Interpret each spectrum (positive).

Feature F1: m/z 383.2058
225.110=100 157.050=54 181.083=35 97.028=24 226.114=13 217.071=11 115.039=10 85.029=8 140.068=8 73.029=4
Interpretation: Tentative composition C18H32NaO7+. This spectrum alone may not be enough to confirm it. (p = 0.58). Retention 75 s.
Peaks:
- m/z 85.029 C4H5O2+
- m/z 97.028 C5H5O2+
- m/z 115.039 C5H7O3+
- m/z 157.050 C7H9O4+
- m/z 181.083 C8H14NaO3+
- m/z 217.071 C9H13O6+
- m/z 225.110 C10H18NaO4+

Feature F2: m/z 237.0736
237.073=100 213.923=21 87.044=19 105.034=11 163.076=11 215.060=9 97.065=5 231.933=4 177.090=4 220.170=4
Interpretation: Tentative composition C10H14NaO5+. A better scan would help confirm this. Retention 76 s.

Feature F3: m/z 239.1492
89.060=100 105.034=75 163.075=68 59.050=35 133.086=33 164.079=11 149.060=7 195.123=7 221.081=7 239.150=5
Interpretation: Tentatively pentaethylene glycol, OCCOCCOCCOCCOCCO or a related isomer (C10H22O6, [M+H]+). (p = 0.62). Retention 74 s.
Peaks:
- m/z 59.050 C3H7O+
- m/z 89.060 C4H9O2+
- m/z 105.034 C7H5O+
- m/z 133.086 C6H13O3+
- m/z 195.123 C8H19O5+
- m/z 239.150 C10H23O6+ precursor
Candidates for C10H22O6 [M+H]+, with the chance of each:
- pentaethylene glycol, OCCOCCOCCOCCOCCO: 26%
- none of these: 74%

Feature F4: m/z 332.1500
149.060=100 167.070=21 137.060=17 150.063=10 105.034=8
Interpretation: [M+NH4]+ of C18H18O5; best candidate, uncertain: Diethylene glycol dibenzoate, O=C(OCCOCCOC(=O)c1ccccc1)c1ccccc1. Likely class: Benzene and substituted derivatives. (p = 0.68). Retention 75 s.
Peaks:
- m/z 105.034 C7H5O+
- m/z 137.060 C8H9O2+
- m/z 149.060 C9H9O2+
- m/z 167.070 C9H11O3+
Candidates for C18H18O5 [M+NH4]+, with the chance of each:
- Diethylene glycol dibenzoate, O=C(OCCOCCOC(=O)c1ccccc1)c1ccccc1: 68%
- none of these: 32%

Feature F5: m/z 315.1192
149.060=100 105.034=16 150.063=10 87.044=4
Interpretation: Tentative formulas, best first: C13H19N2O7+ (100% of fragment height). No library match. Retention 77 s.

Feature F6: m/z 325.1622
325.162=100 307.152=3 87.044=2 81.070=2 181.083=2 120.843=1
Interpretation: Tentative composition C15H26NaO6+. (p = 0.89). Retention 76 s.
Peaks:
- m/z 81.070 C6H9+
- m/z 87.044 C4H7O2+
- m/z 181.083 C8H14NaO3+
- m/z 307.152 C15H24NaO5+
- m/z 325.162 C15H26NaO6+ precursor

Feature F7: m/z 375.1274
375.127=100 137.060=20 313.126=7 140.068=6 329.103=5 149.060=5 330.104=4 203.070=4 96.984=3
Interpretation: Likely formula C14H24O10 ([M+Na]+, ion C14H24NaO10+). A better scan would help confirm this. (p = 0.73). Retention 77 s.
Peaks:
- m/z 137.060 C8H9O2+
- m/z 149.060 C9H9O2+
- m/z 203.070 C12H11O3+
- m/z 313.126 C13H22NaO7+
- m/z 375.127 C14H24NaO10+ precursor
Candidates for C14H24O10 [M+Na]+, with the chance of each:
- CCOC1OC(COC(=O)CC(C)(O)CC(=O)O)C(O)C(O)C1O: 8%
- CCOC1OC(CO)C(OC(=O)CC(C)(O)CC(=O)O)C(O)C1O: 3%
- none of these: 89%

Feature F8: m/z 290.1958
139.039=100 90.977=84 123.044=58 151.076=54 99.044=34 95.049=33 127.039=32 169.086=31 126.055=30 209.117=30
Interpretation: Tentative composition C14H28NO5+. A better scan would help confirm this. (p = 0.70). Retention 76 s.
Peaks:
- m/z 95.049 C6H7O+
- m/z 99.044 C5H7O2+
- m/z 123.044 C7H7O2+
- m/z 126.055 C6H8NO2+
- m/z 127.039 C6H7O3+
- m/z 139.039 C7H7O3+
- m/z 151.076 C9H11O2+
- m/z 209.117 C12H17O3+

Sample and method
Species: Homo sapiens
MS platform: Q Exactive
Material: arm skin swab
Time: day 6
Extract: ethanol-water (9:1)
Method: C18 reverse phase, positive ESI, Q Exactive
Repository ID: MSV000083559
